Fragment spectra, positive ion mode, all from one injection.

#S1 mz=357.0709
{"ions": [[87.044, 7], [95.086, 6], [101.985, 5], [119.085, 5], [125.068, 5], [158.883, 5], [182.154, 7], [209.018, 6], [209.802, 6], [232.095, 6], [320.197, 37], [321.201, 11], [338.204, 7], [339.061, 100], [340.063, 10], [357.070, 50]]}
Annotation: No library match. No formula scored well. Losses from the precursor: H2O to 339.061. Low-mass fragments fit 95.086 C7H11+, 87.044 C4H7O2+. RT 3.4 min.

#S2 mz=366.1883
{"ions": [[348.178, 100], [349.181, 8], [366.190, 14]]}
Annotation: Ion formula probably C17H29NNaO6+. This ion alone may not settle the call. Estimated probability 0.56. RT 3.4 min.
Fragment ions: 366.190: C17H29NNaO6+ precursor; 348.178: C17H27NNaO5+ loss of H2O

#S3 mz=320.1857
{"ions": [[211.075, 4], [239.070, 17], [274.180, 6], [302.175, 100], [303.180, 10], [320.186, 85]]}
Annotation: Likely formula C18H25NO4 ([M+H]+, ion C18H26NO4+). Estimated probability 0.74. RT 3.3 min.
Fragment ions: 320.186: C18H26NO4+ precursor; 302.175: C18H24NO3+ loss of H2O; 274.180: C17H24NO2+ loss of CH2O2

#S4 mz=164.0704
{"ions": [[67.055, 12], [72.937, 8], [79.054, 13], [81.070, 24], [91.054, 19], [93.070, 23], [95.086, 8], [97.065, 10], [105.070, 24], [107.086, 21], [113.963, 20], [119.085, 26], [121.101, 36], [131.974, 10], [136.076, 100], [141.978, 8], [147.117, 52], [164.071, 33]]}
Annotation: Ion formula probably C9H10NO2+. Estimated probability 0.74. RT 3.3 min.
Fragment ions: 164.071: C9H10NO2+ precursor; 136.076: C8H10NO+ loss of CO; 105.070: C8H9+ loss of CHNO2; 97.065: C6H9O+ loss of C3HNO; 93.070: C7H9+ loss of C2HNO2; 91.054: C7H7+ loss of C2H3NO2; 81.070: C6H9+ loss of C3HNO2; 79.054: C6H7+ loss of C3H3NO2; 67.055: C5H7+ loss of C4H3NO2

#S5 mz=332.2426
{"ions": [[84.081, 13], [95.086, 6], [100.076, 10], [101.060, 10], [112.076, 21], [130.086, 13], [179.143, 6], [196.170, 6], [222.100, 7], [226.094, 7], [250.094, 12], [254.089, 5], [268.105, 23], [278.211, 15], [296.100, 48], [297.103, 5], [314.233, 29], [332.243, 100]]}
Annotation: Likely formula C17H33NO5 ([M+H]+, ion C17H34NO5+). Likely class: Fatty Acyls. Estimated probability 0.97. RT 3.4 min.
Ranked candidates for C17H33NO5 [M+H]+: 11% O=C(O)CCCCCCCCCC(O)CNCCCCC(=O)O (in silico); 89% other
Fragment ions: 332.243: C17H34NO5+ precursor; 314.233: C17H32NO4+ loss of H2O; 278.211: C17H28NO2+ loss of 3 H2O; 196.170: C12H22NO+; 179.143: C12H19O+; 130.086: C6H12NO2+; 112.076: C6H10NO+; 101.060: C5H9O2+; 100.076: C5H10NO+; 95.086: C7H11+; 84.081: C5H10N+

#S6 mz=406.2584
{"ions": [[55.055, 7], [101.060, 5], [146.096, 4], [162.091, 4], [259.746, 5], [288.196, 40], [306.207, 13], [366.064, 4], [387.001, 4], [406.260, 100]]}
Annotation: Likely formula C23H35NO5 ([M+H]+, ion C23H36NO5+). Estimated probability 0.74. RT 3.4 min.
Fragment ions: 406.260: C23H36NO5+ precursor; 306.207: C18H28NO3+; 288.196: C18H26NO2+; 162.091: C10H12NO+; 146.096: C10H12N+; 101.060: C5H9O2+; 55.055: C4H7+

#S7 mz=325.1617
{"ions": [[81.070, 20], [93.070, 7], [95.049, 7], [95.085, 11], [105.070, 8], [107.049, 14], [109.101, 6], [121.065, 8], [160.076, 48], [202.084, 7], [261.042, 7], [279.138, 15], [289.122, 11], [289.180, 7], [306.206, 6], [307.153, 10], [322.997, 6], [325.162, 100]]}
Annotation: Ion formula probably C15H26NaO6+. A better scan would help confirm this. Estimated probability 0.68. RT 3.2 min.
Fragment ions: 325.162: C15H26NaO6+ precursor; 121.065: C8H9O+; 109.101: C8H13+; 107.049: C7H7O+; 105.070: C8H9+; 95.085: C7H11+; 95.049: C6H7O+; 93.070: C7H9+; 81.070: C6H9+

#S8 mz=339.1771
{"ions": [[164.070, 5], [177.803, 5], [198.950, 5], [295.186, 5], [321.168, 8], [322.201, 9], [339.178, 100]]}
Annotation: Ion formula probably C16H28NaO6+. A better scan would help confirm this. RT 3.4 min.

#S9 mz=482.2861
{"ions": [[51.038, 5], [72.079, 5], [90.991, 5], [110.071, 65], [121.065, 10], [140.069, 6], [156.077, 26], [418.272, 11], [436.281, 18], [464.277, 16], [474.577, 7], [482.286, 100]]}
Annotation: Likely formula C24H39N3O7 ([M+H]+, ion C24H40N3O7+). Likely class: Carboxylic acids and derivatives. Estimated probability 0.86. RT 3.3 min.
Fragment ions: 482.286: C24H40N3O7+ precursor; 464.277: C24H38N3O6+ loss of H2O; 436.281: C23H38N3O5+ loss of CH2O2; 156.077: C6H10N3O2+; 121.065: C8H9O+; 110.071: C5H8N3+

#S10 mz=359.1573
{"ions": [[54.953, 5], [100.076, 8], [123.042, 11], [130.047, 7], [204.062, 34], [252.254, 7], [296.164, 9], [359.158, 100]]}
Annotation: Ion formula probably C17H24N2NaO5+. A better scan would help confirm this. Estimated probability 0.69. RT 3.2 min.
Fragment ions: 359.158: C17H24N2NaO5+ precursor; 204.062: C9H11NNaO3+; 130.047: C3H9NNaO3+; 123.042: C5H8NaO2+; 100.076: C5H10NO+

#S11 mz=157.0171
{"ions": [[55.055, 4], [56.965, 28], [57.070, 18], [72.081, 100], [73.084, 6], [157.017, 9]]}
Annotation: Reads as inorganic or metal-containing ion. A better scan would help confirm this. Estimated probability 0.78. RT 3.2 min.

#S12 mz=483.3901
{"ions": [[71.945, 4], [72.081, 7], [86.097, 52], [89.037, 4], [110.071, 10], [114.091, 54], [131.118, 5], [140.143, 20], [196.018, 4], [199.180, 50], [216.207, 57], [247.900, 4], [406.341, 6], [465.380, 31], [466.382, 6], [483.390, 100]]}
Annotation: Likely formula C26H50N4O4 ([M+H]+, ion C26H51N4O4+). Estimated probability 0.73. RT 3.3 min.
Fragment ions: 483.390: C26H51N4O4+ precursor; 465.380: C26H49N4O3+ loss of H2O; 216.207: C11H26N3O+; 199.180: C11H23N2O+; 140.143: C9H18N+; 131.118: C6H15N2O+; 114.091: C6H12NO+; 110.071: C5H8N3+; 86.097: C5H12N+; 72.081: C4H10N+

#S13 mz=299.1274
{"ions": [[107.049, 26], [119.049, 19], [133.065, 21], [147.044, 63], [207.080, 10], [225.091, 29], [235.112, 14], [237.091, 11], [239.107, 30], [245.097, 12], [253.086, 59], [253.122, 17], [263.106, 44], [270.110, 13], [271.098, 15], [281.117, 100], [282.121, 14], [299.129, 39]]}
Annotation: Likely Enterolactone, O=C1OCC(Cc2cccc(O)c2)C1Cc1cccc(O)c1 (C18H18O4, [M+H]+). Estimated probability 0.73. RT 3.4 min.
Ranked candidates for C18H18O4 [M+H]+: 73% Enterolactone, O=C1OCC(Cc2cccc(O)c2)C1Cc1cccc(O)c1; 27% other
Fragment ions: 299.129: C18H19O4+ precursor; 281.117: C18H17O3+ loss of H2O; 263.106: C18H15O2+ loss of 2 H2O; 253.122: C17H17O2+ loss of CH2O2; 253.086: C16H13O3+ loss of C2H6O; 245.097: C18H13O+ loss of 3 H2O; 239.107: C16H15O2+ loss of C2H4O2; 237.091: C16H13O2+ loss of C2H6O2; 235.112: C17H15O+ loss of CH2O2 + H2O; 225.091: C15H13O2+ loss of C3H6O2; 207.080: C15H11O+ loss of C3H8O3; 147.044: C9H7O2+; 133.065: C9H9O+; 119.049: C8H7O+; 107.049: C7H7O+ (piece *Cc1cccc(O)c1)

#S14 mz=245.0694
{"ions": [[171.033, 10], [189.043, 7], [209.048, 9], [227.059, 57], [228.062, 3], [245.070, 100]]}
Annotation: Reads as metal adduct ion. Estimated probability 0.92. RT 3.2 min.

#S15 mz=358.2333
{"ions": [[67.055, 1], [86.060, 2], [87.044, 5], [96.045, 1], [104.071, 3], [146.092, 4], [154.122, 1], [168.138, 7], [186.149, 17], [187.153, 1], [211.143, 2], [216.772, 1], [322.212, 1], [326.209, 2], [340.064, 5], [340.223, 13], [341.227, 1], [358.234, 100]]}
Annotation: Ion formula probably C17H32N3O5+. A better scan would help confirm this. Estimated probability 0.79. RT 3.4 min.
Fragment ions: 358.234: C17H32N3O5+ precursor; 340.223: C17H30N3O4+ loss of H2O; 322.212: C17H28N3O3+ loss of 2 H2O; 211.143: C11H19N2O2+; 186.149: C10H20NO2+; 168.138: C10H18NO+; 154.122: C9H16NO+; 146.092: C5H12N3O2+; 104.071: C4H10NO2+; 96.045: C5H6NO+; 87.044: C4H7O2+; 86.060: C4H8NO+; 67.055: C5H7+

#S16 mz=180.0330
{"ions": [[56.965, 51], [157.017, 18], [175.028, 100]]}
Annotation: Reads as calcium adduct ion (CaC7H10NO2+). Estimated probability 0.60. RT 3.2 min.

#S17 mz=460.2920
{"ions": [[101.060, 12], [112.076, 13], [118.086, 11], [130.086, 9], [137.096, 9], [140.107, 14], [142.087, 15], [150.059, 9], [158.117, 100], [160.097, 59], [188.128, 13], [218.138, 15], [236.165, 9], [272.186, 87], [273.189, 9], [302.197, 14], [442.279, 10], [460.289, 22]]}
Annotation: Ion formula probably C23H42NO8+. Estimated probability 0.63. RT 3.4 min.
Fragment ions: 460.289: C23H42NO8+ precursor; 442.279: C23H40NO7+ loss of H2O; 302.197: C15H28NO5+; 272.186: C14H26NO4+; 236.165: C14H22NO2+; 218.138: C10H20NO4+; 188.128: C9H18NO3+; 160.097: C7H14NO3+; 158.117: C8H16NO2+; 142.087: C7H12NO2+; 140.107: C8H14NO+; 137.096: C9H13O+; 130.086: C6H12NO2+; 118.086: C5H12NO2+; 112.076: C6H10NO+; 101.060: C5H9O2+

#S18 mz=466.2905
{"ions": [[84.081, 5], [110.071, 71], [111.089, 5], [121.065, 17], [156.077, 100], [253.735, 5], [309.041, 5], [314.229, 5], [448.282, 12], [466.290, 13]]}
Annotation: Likely formula C24H39N3O6 ([M+H]+, ion C24H40N3O6+). Likely class: Carboxylic acids and derivatives. Estimated probability 0.78. RT 3.2 min.
Fragment ions: 466.290: C24H40N3O6+ precursor; 448.282: C24H38N3O5+ loss of H2O; 156.077: C6H10N3O2+; 121.065: C8H9O+; 110.071: C5H8N3+; 84.081: C5H10N+

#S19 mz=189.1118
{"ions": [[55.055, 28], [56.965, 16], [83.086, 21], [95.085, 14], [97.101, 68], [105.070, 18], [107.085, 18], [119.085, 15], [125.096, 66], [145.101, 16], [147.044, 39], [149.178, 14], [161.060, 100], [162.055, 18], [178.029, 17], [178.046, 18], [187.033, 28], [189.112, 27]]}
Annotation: Likely formula C9H16O4 ([M+H]+, ion C9H17O4+). RT 3.2 min.

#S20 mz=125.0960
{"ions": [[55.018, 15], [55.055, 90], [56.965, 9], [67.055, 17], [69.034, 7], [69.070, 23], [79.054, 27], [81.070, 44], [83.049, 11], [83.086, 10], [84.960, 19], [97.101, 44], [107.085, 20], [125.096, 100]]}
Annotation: Likely formula C8H12O ([M+H]+, ion C8H13O+). Estimated probability 0.79. RT 3.2 min.
Fragment ions: 125.096: C8H13O+ precursor; 107.085: C8H11+ loss of H2O; 97.101: C7H13+ loss of CO; 83.086: C6H11+ loss of C2H2O; 83.049: C5H7O+ loss of C3H6; 81.070: C6H9+ loss of C2H4O; 79.054: C6H7+ loss of C2H6O; 69.070: C5H9+ loss of C3H4O; 69.034: C4H5O+ loss of C4H8; 67.055: C5H7+ loss of C3H6O; 55.055: C4H7+ loss of C4H6O; 55.018: C3H3O+ loss of C5H10

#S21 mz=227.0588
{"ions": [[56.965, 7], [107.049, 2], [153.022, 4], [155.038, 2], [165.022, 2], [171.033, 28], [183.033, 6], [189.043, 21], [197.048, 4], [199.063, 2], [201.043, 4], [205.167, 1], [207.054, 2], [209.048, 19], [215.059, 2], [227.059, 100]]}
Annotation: Reads as metal adduct ion. Estimated probability 0.97. RT 3.2 min.

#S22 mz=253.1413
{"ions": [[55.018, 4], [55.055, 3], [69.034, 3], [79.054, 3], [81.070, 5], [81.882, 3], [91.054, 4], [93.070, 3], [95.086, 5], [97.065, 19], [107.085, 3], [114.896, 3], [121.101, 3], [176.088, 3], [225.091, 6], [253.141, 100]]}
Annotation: Ion formula probably C12H22NaO4+. The call may need more than this one scan. Estimated probability 0.70. RT 3.3 min.
Fragment ions: 253.141: C12H22NaO4+ precursor; 121.101: C9H13+; 107.085: C8H11+; 97.065: C6H9O+; 95.086: C7H11+; 93.070: C7H9+; 91.054: C7H7+; 81.070: C6H9+; 79.054: C6H7+; 69.034: C4H5O+; 55.055: C4H7+; 55.018: C3H3O+

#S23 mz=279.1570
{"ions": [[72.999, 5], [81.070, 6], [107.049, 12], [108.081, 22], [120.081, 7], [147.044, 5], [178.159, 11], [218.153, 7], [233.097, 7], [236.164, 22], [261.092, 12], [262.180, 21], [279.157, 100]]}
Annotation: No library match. No formula scored well. Low-mass fragments fit 120.081 C8H10N+, 108.081 C7H10N+, 81.070 C6H9+. Possible markers: 120.081 (phenylalanine immonium). RT 3.4 min.

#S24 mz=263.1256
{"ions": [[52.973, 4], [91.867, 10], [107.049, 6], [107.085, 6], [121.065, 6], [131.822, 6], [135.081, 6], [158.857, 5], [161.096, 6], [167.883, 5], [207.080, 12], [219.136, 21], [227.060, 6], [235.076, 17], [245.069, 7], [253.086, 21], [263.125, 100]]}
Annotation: Ion formula probably C13H20NaO4+. A better scan would help confirm this. RT 3.2 min.

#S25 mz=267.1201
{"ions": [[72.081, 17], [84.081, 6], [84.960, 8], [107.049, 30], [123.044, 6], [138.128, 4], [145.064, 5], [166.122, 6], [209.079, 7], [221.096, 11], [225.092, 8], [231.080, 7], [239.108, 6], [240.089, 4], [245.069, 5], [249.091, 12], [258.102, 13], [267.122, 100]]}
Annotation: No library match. No formula scored well. Low-mass fragments fit 84.081 C5H10N+. Possible markers: 84.081 (lysine or pipecolate immonium). RT 3.3 min.

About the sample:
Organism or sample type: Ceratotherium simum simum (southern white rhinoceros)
Mass spectrometer: Q Exactive
Study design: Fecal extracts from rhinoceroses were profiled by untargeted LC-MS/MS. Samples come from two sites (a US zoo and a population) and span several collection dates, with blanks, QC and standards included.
Material: feces
Setting: zoo
Sex: female
Latitude and longitude as deposited: 32.88 N, 117.23 W
Health: healthy
Extract: methanol-water (1:1)
Method: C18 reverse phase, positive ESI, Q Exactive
Data set: SD Zoo - Rhino fecal samples 2019
